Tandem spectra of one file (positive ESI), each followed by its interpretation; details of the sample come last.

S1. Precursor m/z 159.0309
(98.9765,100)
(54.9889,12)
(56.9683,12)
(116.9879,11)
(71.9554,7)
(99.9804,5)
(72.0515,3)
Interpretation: Likely inorganic or metal-containing ion. Confidence 0.80. Observed at 4.7 min.

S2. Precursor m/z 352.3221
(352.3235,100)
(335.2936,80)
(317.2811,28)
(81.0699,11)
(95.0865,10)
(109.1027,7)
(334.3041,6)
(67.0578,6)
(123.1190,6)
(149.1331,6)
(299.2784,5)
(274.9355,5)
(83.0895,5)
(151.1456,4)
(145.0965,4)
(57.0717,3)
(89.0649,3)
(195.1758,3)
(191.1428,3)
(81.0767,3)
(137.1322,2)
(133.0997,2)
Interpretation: By mass alone: 149.1331 C11H17+, 95.0865 C7H11+, 81.0699 C6H9+. Observed at 2.4 min.

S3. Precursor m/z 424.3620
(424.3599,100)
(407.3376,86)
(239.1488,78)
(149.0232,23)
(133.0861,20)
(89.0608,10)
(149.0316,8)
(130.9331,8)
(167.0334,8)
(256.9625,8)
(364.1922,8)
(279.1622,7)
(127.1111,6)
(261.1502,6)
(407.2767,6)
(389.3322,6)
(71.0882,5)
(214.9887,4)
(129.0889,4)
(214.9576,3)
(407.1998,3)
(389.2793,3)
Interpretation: [M+NH4]+ of C22H46O6; a weak lead is Laureth-5, CCCCCCCCCCCCOCCOCCOCCOCCOCCO or something close to it. Confidence 0.64. Observed at 2.6 min.
Possible structures for C22H46O6 [M+NH4]+ (probability): Laureth-5, CCCCCCCCCCCCOCCOCCOCCOCCOCCO: 0.64 | CCCCCCC(C)CCCCOCCOCCOCCOCCOCCO: 0.05 | CCCCCCCCCC(C)COCCOCCOCCOCCOCCO: 0.04 | CCCCCCCCCCC(C)OCCOCCOCCOCCOCCO: 0.04 | something else: 0.23
Annotated peaks: 127.1111 C8H15O+ | 239.1488 C10H23O6+ | 407.3376 C22H47O6+ | 424.3599 C22H50NO6+ precursor

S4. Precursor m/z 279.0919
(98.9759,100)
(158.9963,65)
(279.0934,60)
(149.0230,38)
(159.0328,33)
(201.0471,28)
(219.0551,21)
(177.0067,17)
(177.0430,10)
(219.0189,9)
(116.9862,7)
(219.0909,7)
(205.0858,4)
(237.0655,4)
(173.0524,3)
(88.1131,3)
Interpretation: Likely metal adduct ion. Confidence 0.56. Observed at 2.4 min.

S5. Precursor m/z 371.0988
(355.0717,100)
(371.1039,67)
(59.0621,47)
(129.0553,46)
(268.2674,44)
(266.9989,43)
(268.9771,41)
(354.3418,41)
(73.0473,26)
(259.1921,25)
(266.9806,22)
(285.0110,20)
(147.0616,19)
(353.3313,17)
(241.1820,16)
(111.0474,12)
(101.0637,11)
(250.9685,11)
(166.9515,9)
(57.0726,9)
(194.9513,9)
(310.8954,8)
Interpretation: By mass alone: 129.0553 C6H9O3+. Observed at 4.0 min.

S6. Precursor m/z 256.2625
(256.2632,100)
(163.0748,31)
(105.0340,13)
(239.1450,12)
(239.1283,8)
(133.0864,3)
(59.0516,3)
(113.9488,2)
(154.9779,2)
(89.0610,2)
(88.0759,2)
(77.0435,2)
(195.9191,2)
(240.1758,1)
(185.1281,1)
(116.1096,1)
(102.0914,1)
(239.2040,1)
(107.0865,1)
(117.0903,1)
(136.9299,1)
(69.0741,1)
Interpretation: By mass alone: 88.0759 C4H10NO+. Observed at 2.5 min.

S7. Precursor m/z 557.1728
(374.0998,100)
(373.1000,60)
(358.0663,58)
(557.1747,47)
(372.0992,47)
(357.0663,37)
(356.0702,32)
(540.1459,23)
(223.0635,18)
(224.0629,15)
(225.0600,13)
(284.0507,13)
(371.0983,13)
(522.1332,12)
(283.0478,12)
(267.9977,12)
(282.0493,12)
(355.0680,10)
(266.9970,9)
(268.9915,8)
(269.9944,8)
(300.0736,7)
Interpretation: Tentative formulas, best first: C22H29N4O13+ (97% of fragment height); C23H33N4O8S2+ (100% of fragment height). Precursor loses NH3 to 540.1459, H2O + NH3 to 522.1332. Observed at 3.1 min.

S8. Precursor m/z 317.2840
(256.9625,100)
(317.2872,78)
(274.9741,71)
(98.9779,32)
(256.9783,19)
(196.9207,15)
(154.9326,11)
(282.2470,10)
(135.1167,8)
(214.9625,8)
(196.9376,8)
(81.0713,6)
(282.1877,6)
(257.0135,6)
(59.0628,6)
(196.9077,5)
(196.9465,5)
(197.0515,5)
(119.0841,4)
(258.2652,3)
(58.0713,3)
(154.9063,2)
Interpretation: Precursor loses H2O + NH3 to 282.2470. By mass alone: 135.1167 C10H15+. Observed at 3.3 min.

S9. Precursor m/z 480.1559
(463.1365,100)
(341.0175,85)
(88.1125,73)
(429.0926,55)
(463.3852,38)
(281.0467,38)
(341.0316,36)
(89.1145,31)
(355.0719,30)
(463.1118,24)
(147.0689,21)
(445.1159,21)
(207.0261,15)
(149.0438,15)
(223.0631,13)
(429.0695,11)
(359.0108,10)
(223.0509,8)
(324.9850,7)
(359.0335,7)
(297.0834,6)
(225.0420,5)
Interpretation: Likely siloxane background ion. Confidence 0.95. Observed at 3.6 min.

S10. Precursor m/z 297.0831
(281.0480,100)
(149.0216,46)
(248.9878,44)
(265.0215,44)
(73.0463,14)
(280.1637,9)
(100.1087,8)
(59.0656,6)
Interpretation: Likely siloxane background ion. Confidence 0.95. Observed at 4.5 min.

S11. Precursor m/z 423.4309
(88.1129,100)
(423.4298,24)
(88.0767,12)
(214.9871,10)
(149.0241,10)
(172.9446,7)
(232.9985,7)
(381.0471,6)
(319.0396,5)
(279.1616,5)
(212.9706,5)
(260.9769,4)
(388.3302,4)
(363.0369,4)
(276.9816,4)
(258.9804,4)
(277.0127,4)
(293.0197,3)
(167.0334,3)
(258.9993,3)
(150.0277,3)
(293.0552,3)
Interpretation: Tentative formulas, best first: C27H55N2O+ (25% of fragment height). By mass alone: 88.1129 C5H14N+, 88.0767 C4H10NO+. Observed at 3.9 min.

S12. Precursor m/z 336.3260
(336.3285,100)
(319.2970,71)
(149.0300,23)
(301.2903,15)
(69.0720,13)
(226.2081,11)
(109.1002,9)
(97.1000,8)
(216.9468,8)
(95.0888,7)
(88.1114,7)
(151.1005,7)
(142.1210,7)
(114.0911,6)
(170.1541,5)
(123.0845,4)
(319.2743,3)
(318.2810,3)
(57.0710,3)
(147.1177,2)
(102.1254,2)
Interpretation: Ion formula C22H42NO+; adduct and structure open. This ion alone may not settle the call. Observed at 2.7 min.

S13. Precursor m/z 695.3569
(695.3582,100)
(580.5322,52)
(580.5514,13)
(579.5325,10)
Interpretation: Best ion formula, uncertain: C35H57N2O8P2+. This ion alone may not settle the call. Observed at 2.7 min.

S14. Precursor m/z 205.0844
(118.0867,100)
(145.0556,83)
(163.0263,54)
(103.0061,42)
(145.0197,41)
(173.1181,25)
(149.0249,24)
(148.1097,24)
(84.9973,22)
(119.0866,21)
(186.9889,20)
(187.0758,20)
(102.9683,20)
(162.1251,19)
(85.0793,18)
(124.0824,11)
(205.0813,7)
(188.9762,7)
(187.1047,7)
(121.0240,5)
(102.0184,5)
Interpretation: Best ion formula, uncertain: C12H13O3+. This spectrum alone may not be enough to confirm it. Much of the strong signal is not assigned to this ion. Observed at 2.6 min.

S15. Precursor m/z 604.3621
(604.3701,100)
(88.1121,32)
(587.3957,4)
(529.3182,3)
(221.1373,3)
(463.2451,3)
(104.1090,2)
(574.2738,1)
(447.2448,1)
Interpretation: Tentative formulas, best first: C30H55NO9P+ (71% of fragment height); C37H50NO6+ (64% of fragment height). By mass alone: 88.1121 C5H14N+. Observed at 1.9 min.

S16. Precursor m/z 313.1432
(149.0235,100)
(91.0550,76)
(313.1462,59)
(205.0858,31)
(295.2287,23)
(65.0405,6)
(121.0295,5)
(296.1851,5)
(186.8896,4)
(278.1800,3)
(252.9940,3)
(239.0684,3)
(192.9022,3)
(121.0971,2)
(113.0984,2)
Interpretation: Tentative formulas, best first: C19H21O4+ (45% of fragment height). If right, neutral C19H20O4, [M+H]+. If C19H21O4+: peaks explained: 205.0858 C12H13O3+, 149.0235 C8H5O3+, 91.0550 C7H7+. Observed at 3.0 min.

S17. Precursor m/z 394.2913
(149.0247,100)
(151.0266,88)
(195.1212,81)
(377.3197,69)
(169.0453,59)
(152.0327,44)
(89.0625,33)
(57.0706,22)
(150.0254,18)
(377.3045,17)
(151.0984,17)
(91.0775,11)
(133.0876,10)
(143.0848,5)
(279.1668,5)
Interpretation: By mass alone: 143.0848 C11H11+, 57.0706 C4H9+. Observed at 3.6 min.

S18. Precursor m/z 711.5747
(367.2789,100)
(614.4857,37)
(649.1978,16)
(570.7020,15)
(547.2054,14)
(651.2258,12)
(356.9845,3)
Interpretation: Ion formula C40H80NaO8+; adduct and structure open. This ion alone may not settle the call. Observed at 3.4 min.

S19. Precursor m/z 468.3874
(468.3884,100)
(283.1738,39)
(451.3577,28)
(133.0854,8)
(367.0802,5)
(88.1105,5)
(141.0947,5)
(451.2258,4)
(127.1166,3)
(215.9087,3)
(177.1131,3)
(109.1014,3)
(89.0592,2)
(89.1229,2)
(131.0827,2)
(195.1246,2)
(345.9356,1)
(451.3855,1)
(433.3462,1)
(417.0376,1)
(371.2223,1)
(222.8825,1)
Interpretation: Best ion formula, uncertain: C24H54NO7+. This spectrum alone may not be enough to confirm it. Confidence 0.68. Observed at 2.4 min.
Annotated peaks: 109.1014 C8H13+ | 283.1738 C12H27O7+ | 468.3884 C24H54NO7+ precursor

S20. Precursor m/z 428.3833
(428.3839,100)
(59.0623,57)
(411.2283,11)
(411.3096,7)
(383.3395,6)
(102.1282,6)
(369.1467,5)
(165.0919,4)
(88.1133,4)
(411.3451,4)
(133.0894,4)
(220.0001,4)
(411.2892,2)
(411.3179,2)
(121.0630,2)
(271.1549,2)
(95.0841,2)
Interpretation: By mass alone: 165.0919 C10H13O2+, 102.1282 C6H16N+. Observed at 1.9 min.

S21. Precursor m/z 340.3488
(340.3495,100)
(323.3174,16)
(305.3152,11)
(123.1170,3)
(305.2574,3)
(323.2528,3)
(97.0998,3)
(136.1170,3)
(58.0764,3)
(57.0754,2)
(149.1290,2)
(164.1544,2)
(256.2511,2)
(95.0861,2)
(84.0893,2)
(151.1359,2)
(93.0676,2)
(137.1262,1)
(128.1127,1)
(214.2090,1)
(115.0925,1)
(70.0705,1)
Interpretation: Best ion formula, uncertain: C22H44NO+. What was isolated is the M+2 isotope of that ion. Observed at 4.5 min.

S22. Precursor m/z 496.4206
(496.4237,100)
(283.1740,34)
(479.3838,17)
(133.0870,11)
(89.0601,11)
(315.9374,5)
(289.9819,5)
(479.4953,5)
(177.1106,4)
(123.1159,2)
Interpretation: Best ion formula, uncertain: C26H58NO7+. This spectrum alone may not be enough to confirm it. Observed at 2.5 min.

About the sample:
This injection: material: lipid standards; run type: standard; method: reversed phase LC-QTOF
Dataset: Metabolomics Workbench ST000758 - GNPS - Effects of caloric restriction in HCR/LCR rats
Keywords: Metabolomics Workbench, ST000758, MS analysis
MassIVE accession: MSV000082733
